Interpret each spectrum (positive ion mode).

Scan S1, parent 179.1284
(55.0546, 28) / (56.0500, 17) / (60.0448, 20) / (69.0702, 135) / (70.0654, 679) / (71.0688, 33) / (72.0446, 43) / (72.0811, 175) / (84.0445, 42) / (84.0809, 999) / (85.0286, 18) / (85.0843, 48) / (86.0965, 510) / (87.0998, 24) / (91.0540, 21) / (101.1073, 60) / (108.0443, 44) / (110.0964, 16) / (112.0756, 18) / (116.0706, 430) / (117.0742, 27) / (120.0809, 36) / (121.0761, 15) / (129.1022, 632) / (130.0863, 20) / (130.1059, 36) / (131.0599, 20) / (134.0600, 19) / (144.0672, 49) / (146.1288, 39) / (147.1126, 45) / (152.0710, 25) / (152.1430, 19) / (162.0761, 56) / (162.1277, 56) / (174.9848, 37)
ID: Small ions: 101.1073 C5H13N2+, 86.0965 C5H12N+, 84.0809 C5H10N+, 72.0811 C4H10N+, 70.0654 C4H8N+. Commonly read as 86.0965 (leucine or isoleucine immonium), 84.0809 (lysine or pipecolate immonium), 70.0654 (proline immonium), though other structures fit. RT = 1.0 min

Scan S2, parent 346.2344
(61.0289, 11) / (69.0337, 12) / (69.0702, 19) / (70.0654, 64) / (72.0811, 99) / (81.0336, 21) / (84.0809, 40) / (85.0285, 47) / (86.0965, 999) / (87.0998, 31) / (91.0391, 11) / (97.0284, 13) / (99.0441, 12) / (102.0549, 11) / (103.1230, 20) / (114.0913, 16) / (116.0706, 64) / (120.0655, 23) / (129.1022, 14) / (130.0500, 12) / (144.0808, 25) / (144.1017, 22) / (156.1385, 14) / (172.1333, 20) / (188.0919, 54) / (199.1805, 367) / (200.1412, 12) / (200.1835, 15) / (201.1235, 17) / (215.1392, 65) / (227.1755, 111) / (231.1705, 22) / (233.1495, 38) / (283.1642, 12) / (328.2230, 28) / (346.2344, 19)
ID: Main product ions: 227.1755 C12H23N2O2+, 199.1805 C11H23N2O+, 86.0965 C5H12N+. Tentatively Leu-Leu-Thr, CC(C)CC(N)C(=O)NC(CC(C)C)C(=O)NC(C(=O)O)C(C)O or a related isomer (C16H31N3O5, [M+H]+). Class: Polypeptides. Confidence 0.50. RT = 1.0 min

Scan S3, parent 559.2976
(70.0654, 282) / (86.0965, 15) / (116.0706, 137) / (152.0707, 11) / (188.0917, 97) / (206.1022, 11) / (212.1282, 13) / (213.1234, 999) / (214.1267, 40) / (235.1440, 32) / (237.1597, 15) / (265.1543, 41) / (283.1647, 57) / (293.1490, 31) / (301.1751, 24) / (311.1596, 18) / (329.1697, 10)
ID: Small ions: 116.0706 C5H10NO2+, 70.0654 C4H8N+. Commonly read as 70.0654 (proline immonium), though other structures fit. RT = 1.0 min

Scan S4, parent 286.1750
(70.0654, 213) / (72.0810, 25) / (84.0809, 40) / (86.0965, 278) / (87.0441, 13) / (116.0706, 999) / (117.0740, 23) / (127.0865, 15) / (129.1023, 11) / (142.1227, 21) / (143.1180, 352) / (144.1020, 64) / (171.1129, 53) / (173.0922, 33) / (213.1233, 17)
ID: Assigned ions: 171.1129 C8H15N2O2+, 144.1020 C7H14NO2+, 143.1180 C7H15N2O+, 116.0706 C5H10NO2+, 86.0965 C5H12N+, 70.0654 C4H8N+. Tentatively Ala-Val-Pro, CC(N)C(=O)NC(C(=O)N1CCCC1C(=O)O)C(C)C or a related isomer (C13H23N3O4, [M+H]+). Class: Carboxylic acids and derivatives. Confidence 0.52. RT = 1.0 min.
Chance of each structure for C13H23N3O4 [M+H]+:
  Ala-Val-Pro, CC(N)C(=O)NC(C(=O)N1CCCC1C(=O)O)C(C)C (32%)
  Val-Ala-Pro, CC(NC(=O)C(N)C(C)C)C(=O)N1CCCC1C(=O)O (4%)
  CC(C)CC(N)C(=O)NCC(=O)N1CCCC1C(=O)O (4%)
  none of these (60%)

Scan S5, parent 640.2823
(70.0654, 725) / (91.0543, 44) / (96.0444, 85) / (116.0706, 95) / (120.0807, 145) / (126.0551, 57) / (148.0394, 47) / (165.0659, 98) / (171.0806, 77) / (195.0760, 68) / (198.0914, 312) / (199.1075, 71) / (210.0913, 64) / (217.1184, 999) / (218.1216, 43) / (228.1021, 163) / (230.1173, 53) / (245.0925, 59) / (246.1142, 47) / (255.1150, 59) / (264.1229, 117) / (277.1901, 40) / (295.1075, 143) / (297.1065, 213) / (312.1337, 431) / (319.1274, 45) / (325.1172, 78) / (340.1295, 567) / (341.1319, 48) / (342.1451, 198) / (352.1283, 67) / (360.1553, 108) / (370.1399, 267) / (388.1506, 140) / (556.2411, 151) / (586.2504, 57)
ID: Small ions: 126.0551 C6H8NO2+, 120.0807 C8H10N+, 116.0706 C5H10NO2+, 96.0444 C5H6NO+, 70.0654 C4H8N+. Commonly read as 70.0654 (proline immonium), though other structures fit. RT = 1.0 min

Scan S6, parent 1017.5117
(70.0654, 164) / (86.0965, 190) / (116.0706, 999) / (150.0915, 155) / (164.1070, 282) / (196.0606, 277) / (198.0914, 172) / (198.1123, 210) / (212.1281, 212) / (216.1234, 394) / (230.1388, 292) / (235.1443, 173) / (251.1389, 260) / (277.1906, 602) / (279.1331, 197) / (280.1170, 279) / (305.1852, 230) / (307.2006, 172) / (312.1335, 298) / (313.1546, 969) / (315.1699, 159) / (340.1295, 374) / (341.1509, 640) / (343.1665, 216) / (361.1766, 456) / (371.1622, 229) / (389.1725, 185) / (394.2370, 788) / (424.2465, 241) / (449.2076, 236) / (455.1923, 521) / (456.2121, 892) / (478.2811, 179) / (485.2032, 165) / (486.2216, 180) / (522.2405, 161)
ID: Small ions: 150.0915 C9H12NO+, 116.0706 C5H10NO2+, 86.0965 C5H12N+, 70.0654 C4H8N+. Commonly read as 86.0965 (leucine or isoleucine immonium), 70.0654 (proline immonium), though other structures fit. RT = 1.0 min

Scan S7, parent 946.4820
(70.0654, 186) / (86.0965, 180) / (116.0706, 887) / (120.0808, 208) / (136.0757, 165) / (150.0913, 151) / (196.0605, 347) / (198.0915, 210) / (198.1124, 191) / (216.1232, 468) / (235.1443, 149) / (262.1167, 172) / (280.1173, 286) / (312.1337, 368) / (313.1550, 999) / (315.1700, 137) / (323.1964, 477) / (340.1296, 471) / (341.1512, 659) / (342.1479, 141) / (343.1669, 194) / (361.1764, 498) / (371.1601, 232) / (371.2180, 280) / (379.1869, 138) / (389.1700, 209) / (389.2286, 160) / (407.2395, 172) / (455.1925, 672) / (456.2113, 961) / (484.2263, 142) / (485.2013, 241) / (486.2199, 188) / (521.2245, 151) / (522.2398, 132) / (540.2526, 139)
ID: Small ions: 136.0757 C8H10NO+, 120.0808 C8H10N+, 116.0706 C5H10NO2+, 86.0965 C5H12N+, 70.0654 C4H8N+. Commonly read as 136.0757 (tyrosine immonium), 120.0808 (phenylalanine immonium), 86.0965 (leucine or isoleucine immonium), though other structures fit. RT = 1.0 min

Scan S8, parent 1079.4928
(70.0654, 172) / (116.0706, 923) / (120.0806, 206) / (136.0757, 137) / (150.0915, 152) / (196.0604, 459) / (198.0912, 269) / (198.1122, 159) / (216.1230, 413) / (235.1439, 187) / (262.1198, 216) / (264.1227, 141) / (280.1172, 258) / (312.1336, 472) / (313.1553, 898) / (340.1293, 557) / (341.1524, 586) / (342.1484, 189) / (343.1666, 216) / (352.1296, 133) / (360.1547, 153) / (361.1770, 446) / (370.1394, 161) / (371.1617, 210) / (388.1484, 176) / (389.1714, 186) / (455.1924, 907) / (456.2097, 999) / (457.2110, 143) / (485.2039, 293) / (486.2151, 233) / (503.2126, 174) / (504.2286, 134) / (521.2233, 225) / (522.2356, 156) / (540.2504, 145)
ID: Small ions: 150.0915 C9H12NO+, 136.0757 C8H10NO+, 120.0806 C8H10N+, 116.0706 C5H10NO2+, 70.0654 C4H8N+. Commonly read as 120.0806 (phenylalanine immonium), 70.0654 (proline immonium), though other structures fit. RT = 1.0 min

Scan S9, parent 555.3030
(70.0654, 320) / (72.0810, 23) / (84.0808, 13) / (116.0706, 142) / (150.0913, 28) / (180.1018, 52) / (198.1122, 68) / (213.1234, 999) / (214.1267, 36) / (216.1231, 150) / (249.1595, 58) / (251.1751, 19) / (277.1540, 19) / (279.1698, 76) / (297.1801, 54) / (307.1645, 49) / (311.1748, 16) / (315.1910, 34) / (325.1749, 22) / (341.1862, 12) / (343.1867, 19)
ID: Main product ions: 279.1698 C15H23N2O3+, 216.1231 C10H18NO4+, 213.1234 C10H17N2O3+, 198.1122 C10H16NO3+, 116.0706 C5H10NO2+, 70.0654 C4H8N+. Tentative composition C26H43N4O9+. Confidence 0.69. RT = 1.0 min

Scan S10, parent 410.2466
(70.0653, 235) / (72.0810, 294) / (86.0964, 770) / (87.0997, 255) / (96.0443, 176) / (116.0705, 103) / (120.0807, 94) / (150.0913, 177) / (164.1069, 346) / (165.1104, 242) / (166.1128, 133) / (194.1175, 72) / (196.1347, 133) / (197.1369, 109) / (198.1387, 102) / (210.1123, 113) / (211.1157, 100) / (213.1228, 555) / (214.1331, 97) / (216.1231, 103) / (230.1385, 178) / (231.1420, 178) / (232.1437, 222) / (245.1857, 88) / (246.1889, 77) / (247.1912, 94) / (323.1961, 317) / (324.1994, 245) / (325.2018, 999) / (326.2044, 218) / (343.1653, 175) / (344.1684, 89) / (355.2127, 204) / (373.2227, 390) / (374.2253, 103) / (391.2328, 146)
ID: Small ions: 120.0807 C8H10N+, 116.0705 C5H10NO2+, 86.0964 C5H12N+, 72.0810 C4H10N+, 70.0653 C4H8N+. Commonly read as 86.0964 (leucine or isoleucine immonium), 70.0653 (proline immonium), though other structures fit. RT = 1.0 min

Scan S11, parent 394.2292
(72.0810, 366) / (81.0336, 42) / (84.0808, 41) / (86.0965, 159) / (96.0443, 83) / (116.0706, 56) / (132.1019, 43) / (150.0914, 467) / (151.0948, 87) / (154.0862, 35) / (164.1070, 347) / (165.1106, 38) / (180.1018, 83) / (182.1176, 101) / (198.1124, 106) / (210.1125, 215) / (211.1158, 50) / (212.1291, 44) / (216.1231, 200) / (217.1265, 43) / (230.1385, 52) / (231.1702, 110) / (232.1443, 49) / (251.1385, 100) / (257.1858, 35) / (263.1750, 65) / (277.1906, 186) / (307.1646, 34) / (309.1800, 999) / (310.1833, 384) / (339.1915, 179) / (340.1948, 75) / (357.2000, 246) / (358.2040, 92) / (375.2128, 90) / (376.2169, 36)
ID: Small ions: 150.0914 C9H12NO+, 116.0706 C5H10NO2+, 86.0965 C5H12N+, 72.0810 C4H10N+. Commonly read as 86.0965 (leucine or isoleucine immonium), though other structures fit. RT = 1.0 min

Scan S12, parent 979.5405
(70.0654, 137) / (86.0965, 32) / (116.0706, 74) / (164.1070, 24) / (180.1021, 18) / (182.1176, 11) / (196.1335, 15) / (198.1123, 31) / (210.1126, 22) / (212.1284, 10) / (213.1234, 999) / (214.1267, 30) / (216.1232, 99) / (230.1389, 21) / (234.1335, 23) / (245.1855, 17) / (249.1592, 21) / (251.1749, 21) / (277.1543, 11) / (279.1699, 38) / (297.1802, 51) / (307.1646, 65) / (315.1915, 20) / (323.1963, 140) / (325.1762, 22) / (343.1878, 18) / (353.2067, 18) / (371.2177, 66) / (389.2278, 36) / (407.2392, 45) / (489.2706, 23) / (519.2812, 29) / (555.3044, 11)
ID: Tentative composition C44H79N6O18+. Another ion of the same compound would help confirm this. Confidence 0.67. RT = 1.0 min

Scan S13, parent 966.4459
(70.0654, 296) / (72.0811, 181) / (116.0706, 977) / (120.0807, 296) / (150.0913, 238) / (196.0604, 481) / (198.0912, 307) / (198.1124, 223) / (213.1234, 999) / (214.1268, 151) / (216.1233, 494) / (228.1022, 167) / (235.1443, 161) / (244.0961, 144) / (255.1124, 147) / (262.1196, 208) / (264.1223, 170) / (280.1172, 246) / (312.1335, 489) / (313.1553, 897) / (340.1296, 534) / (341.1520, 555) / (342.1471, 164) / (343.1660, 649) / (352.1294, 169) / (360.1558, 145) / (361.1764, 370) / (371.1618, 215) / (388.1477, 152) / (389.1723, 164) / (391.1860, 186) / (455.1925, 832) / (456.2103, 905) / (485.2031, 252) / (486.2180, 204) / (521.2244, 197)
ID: Small ions: 120.0807 C8H10N+, 116.0706 C5H10NO2+, 72.0811 C4H10N+, 70.0654 C4H8N+. Commonly read as 120.0807 (phenylalanine immonium), 70.0654 (proline immonium), though other structures fit. RT = 1.0 min

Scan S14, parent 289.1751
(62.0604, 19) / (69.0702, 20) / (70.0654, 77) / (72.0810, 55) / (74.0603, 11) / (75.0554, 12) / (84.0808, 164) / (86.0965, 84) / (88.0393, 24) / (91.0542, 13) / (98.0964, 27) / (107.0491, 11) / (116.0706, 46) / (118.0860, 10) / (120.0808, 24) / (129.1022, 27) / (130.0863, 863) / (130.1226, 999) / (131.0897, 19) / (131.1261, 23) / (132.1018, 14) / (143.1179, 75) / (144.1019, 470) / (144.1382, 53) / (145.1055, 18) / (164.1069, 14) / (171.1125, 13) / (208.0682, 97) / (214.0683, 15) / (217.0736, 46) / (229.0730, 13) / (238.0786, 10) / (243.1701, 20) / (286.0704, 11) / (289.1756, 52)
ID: C13H25N2O5+; most likely C13H24N2O5 as [M+H]+. No structure assigned. Class: Carboxylic acids and derivatives. A better scan would help confirm this. Confidence 0.91. RT = 1.0 min

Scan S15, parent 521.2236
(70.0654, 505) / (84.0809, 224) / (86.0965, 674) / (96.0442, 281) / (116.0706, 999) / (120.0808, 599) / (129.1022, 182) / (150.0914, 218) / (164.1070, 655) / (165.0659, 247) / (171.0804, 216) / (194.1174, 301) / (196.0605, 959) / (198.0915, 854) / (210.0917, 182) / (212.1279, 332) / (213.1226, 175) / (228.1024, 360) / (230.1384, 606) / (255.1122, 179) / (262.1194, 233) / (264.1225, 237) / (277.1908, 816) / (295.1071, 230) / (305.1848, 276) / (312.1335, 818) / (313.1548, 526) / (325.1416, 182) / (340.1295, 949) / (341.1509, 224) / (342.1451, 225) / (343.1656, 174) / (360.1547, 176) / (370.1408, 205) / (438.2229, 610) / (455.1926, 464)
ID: Small ions: 164.1070 C10H14NO+, 120.0808 C8H10N+, 116.0706 C5H10NO2+, 86.0965 C5H12N+, 70.0654 C4H8N+. Commonly read as 120.0808 (phenylalanine immonium), 86.0965 (leucine or isoleucine immonium), 70.0654 (proline immonium), though other structures fit. RT = 1.0 min

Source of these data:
Species: Homo sapiens
Acquired on: Q Exactive
Study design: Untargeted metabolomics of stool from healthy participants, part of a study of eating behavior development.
Clinical group: healthy
Method: C18 RP-UHPLC, Q Exactive, positive mode
Extract: ethanol-water (9:1)
Material: stool
Project: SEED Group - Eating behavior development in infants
Keywords: Metabolomics
